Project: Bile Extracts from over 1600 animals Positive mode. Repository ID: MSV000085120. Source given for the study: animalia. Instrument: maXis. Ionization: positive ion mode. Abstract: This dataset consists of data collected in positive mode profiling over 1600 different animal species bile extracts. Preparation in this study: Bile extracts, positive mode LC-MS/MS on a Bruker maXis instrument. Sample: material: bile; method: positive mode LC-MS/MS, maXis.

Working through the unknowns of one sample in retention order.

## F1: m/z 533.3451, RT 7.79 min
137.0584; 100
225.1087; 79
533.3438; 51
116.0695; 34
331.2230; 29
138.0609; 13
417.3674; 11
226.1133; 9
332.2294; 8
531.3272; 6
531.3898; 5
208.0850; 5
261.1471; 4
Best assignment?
C29H50NaO7+; most likely C29H50O7 as [M+Na]+. No structure assigned. A better scan would help confirm this. Estimated probability 0.72.
Peak formulas, by exact mass: 137.0584 C8H9O2+ | 261.1471 C16H21O3+ | 533.3438 precursor

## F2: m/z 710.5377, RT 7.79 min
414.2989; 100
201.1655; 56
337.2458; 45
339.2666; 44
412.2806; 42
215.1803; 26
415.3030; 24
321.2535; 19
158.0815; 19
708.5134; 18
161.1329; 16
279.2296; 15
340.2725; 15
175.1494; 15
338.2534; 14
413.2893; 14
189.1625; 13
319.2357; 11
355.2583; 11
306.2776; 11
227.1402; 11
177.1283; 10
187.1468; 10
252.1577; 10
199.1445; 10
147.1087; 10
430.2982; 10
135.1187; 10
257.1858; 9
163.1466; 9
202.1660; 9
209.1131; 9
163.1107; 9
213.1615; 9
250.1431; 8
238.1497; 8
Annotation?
Best ion formula, uncertain: C44H72NO6+. A better scan would help confirm this. Estimated probability 0.61.
Peak formulas, by exact mass: 158.0815 C7H12NO3+ | 161.1329 C12H17+ | 163.1107 C11H15O+ | 163.1466 C12H19+ | 187.1468 C14H19+ | 189.1625 C14H21+ | 213.1615 C16H21+ | 227.1402 C16H19O+ | 250.1431 C14H20NO3+ | 252.1577 C14H22NO3+ | 257.1858 C18H25O+ | 279.2296 C18H31O2+ | 306.2776 C20H36NO+ | 321.2535 C24H33+ | 338.2534 C16H36NO6+ | 339.2666 C24H35O+ | 355.2583 C24H35O2+ | 412.2806 C26H38NO3+ | 413.2893 C23H41O6+ | 414.2989 C26H40NO3+
Structure candidates for C44H71NO6 [M+H]+, most likely first: 0.36 CCC=CCC=CCC=CCCCCCCCC(=O)OC1CCC2(C)C(CCC3C2CC(O)C2(C)C(C(C)CCC(=O)NCC(=O)O)CCC32)C1 | 0.64 something else

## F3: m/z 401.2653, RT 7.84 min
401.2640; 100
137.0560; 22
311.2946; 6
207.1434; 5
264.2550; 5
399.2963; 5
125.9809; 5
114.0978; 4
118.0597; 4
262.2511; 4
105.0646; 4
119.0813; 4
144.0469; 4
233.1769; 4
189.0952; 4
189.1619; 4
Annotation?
Composition C23H38NaO4+; not identified further. This ion alone may not settle the call.

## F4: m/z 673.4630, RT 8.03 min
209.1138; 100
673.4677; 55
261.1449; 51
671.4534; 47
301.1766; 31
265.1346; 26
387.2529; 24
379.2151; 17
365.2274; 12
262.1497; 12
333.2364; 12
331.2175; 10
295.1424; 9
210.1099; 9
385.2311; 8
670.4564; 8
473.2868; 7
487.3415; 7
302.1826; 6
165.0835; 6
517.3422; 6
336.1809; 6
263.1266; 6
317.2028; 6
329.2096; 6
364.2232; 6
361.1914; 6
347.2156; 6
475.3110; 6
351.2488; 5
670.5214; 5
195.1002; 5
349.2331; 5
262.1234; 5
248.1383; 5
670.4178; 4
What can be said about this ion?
Best ion formula, uncertain: C40H65O8+. Estimated probability 0.63.
Peak formulas, by exact mass: 195.1002 C11H15O3+ | 209.1138 C12H17O3+ | 261.1449 C16H21O3+ | 263.1266 C15H19O4+ | 301.1766 C19H25O3+ | 329.2096 C21H29O3+ | 349.2331 C21H33O4+ | 351.2488 C21H35O4+ | 361.1914 C28H25+ | 385.2311 C24H33O4+ | 387.2529 C24H35O4+ | 473.2868 C28H41O6+ | 487.3415 C30H47O5+ | 673.4677 precursor

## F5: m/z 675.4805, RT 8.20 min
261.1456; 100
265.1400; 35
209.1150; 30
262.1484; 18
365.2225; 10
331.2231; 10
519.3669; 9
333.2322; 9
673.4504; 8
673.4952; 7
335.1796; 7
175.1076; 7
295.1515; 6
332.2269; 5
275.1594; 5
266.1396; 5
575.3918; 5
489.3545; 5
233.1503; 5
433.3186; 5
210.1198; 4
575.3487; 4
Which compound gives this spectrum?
Best ion formula, uncertain: C38H68NaO8+. Estimated probability 0.67.
Peak formulas, by exact mass: 175.1076 C10H16NaO+ | 275.1594 C15H24NaO3+ | 575.3487 C31H52NaO8+ | 575.3918 C32H56NaO7+

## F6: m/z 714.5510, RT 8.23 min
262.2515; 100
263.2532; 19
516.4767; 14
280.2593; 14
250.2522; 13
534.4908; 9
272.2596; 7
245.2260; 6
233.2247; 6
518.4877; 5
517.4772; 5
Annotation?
A weak lead: HexCer 34:2;O3, C40H75NO9, [M+H]+. Estimated probability 0.53.
Peak formulas, by exact mass: 233.2247 C17H29+ | 245.2260 C18H29+ | 250.2522 C17H32N+ | 262.2515 C18H32N+ | 280.2593 C18H34NO+ | 516.4767 C34H62NO2+ | 518.4877 C34H64NO2+

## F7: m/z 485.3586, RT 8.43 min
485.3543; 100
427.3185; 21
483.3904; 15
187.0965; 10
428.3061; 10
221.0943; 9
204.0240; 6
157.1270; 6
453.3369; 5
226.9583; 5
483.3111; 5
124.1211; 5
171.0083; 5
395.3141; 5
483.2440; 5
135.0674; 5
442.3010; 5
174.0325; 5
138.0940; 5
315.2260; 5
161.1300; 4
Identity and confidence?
Best ion formula, uncertain: C29H50NaO4+. This ion alone may not settle the call.

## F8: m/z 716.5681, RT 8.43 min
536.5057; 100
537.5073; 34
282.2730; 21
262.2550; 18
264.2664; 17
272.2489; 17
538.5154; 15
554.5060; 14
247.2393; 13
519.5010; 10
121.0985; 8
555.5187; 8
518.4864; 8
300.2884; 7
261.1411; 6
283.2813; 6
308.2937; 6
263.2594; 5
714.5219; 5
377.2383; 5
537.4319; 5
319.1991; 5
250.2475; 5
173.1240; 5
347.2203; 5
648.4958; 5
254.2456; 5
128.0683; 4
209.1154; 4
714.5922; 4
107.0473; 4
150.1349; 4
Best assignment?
Composition C40H78NO9+; not identified further.

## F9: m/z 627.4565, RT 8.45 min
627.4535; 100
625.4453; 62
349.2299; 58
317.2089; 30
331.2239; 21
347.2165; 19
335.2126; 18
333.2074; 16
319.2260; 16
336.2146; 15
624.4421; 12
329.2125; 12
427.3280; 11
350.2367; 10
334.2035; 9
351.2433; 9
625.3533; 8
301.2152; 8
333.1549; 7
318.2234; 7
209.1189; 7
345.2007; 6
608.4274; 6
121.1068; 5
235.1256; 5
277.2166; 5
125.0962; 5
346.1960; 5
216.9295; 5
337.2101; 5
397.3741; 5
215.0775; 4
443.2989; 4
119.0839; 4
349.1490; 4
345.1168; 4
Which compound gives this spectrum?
Best ion formula, uncertain: C39H63O6+. A better scan would help confirm this.

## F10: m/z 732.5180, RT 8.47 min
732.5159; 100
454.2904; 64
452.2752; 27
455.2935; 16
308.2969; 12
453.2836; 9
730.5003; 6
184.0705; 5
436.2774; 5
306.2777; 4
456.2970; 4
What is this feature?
Best ion formula, uncertain: C39H75NO9P+. A better scan would help confirm this. Estimated probability 0.70.
Peak formulas, by exact mass: 184.0705 C5H15NO4P+ | 306.2777 C20H36NO+ | 436.2774 C21H43NO6P+ | 452.2752 C21H43NO7P+ | 454.2904 C21H45NO7P+ | 732.5159 precursor

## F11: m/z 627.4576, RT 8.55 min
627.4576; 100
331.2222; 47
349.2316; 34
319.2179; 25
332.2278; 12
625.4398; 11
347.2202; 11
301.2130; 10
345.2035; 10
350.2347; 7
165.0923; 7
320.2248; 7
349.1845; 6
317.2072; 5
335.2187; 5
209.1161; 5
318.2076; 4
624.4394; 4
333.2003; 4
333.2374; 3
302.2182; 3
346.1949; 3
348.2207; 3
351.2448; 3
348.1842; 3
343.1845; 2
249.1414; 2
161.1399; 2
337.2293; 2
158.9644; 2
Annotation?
Best ion formula, uncertain: C39H63O6+. A better scan would help confirm this. Estimated probability 0.77.
Peak formulas, by exact mass: 209.1161 C12H17O3+ | 301.2130 C20H29O2+ | 317.2072 C20H29O3+ | 331.2222 C21H31O3+ | 333.2374 C21H33O3+ | 335.2187 C20H31O4+ | 345.2035 C21H29O4+ | 347.2202 C21H31O4+ | 349.2316 C21H33O4+ | 627.4576 precursor
Structure candidates for C39H62O6 [M+H]+, most likely first: 0.07 CC(C)CCCC(C)C1CCC2C3C(=O)C=C4CC(OC(=O)CCCCCCCC(=O)CCC(=O)O)CCC4(C)C3CCC12C | 0.03 CC(C)CCCC(C)C1CCC2C3C(=O)CC4=CC(OC(=O)CCCCCCCC(=O)CCC(=O)O)CCC4(C)C3CCC12C | 0.90 something else

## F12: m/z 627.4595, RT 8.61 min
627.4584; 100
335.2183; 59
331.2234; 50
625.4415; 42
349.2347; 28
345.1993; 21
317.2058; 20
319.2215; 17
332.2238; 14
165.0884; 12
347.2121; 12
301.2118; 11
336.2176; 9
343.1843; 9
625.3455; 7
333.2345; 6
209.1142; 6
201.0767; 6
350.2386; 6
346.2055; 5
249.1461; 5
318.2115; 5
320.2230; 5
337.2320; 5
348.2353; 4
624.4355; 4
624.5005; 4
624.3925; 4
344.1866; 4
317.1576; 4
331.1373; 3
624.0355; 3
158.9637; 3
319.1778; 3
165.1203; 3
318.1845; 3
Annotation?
Best ion formula, uncertain: C39H63O6+. A better scan would help confirm this. Estimated probability 0.78.
Peak formulas, by exact mass: 165.0884 C10H13O2+ | 209.1142 C12H17O3+ | 249.1461 C15H21O3+ | 301.2118 C20H29O2+ | 317.2058 C20H29O3+ | 319.2215 C20H31O3+ | 331.2234 C21H31O3+ | 335.2183 C20H31O4+ | 337.2320 C20H33O4+ | 349.2347 C21H33O4+ | 627.4584 precursor
Structure candidates for C39H62O6 [M+H]+, most likely first: 0.07 CC(C)CCCC(C)C1CCC2C3C(=O)C=C4CC(OC(=O)CCCCCCCC(=O)CCC(=O)O)CCC4(C)C3CCC12C | 0.03 CC(C)CCCC(C)C1CCC2C3C(=O)CC4=CC(OC(=O)CCCCCCCC(=O)CCC(=O)O)CCC4(C)C3CCC12C | 0.90 something else

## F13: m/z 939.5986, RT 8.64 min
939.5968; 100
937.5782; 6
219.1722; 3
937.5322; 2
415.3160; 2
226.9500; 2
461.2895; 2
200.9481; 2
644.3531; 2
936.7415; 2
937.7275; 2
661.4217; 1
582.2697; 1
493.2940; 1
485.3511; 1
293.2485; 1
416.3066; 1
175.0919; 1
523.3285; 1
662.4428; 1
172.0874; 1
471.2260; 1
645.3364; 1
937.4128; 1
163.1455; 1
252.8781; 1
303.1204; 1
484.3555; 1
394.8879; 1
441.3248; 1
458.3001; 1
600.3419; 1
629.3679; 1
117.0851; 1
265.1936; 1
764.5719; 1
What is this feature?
Best ion formula, uncertain: C51H88O13P+. A better scan would help confirm this. Estimated probability 0.70.
Peak formulas, by exact mass: 163.1455 C12H19+ | 219.1722 C15H23O+ | 415.3160 C27H43O3+ | 645.3364 C32H54O11P+ | 939.5968 precursor

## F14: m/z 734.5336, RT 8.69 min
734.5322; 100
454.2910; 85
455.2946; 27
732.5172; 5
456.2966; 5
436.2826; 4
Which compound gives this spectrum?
[M+Na]+ of C44H73NO6; a weak lead is CCCCCC=CCC=CCCCCCCCC(=O)OC1CCC2(C)C(CCC3C2CC(O)C2(C)C(C(C)CCC(=O)NCC(=O)O)CCC32)C1 or something close to it. Estimated probability 0.70.
Structure candidates for C44H73NO6 [M+Na]+, most likely first: 0.70 CCCCCC=CCC=CCCCCCCCC(=O)OC1CCC2(C)C(CCC3C2CC(O)C2(C)C(C(C)CCC(=O)NCC(=O)O)CCC32)C1 | 0.04 CCCCCC=CCC=CCCCCCCCC(=O)OC1CC2C(CCC3CC(O)CCC32C)C2CCC(C(C)CCC(=O)NCC(=O)O)C12C (in silico) | 0.26 something else

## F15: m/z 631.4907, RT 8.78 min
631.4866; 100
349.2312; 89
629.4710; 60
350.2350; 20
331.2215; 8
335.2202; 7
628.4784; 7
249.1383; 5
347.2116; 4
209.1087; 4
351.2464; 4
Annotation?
Best ion formula, uncertain: C37H68NaO6+. A better scan would help confirm this. Estimated probability 0.71.
Peak formulas, by exact mass: 349.2312 C19H34NaO4+ | 351.2464 C19H36NaO4+ | 631.4866 precursor

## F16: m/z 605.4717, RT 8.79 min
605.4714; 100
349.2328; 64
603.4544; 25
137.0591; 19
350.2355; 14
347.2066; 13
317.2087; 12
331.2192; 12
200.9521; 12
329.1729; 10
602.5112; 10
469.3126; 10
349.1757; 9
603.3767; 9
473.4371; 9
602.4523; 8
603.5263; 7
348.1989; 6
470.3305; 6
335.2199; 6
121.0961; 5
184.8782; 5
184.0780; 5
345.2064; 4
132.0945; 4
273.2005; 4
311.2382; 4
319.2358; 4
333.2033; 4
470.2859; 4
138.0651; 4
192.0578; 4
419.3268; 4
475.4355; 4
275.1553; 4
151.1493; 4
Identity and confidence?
Best ion formula, uncertain: C35H66NaO6+. A better scan would help confirm this.
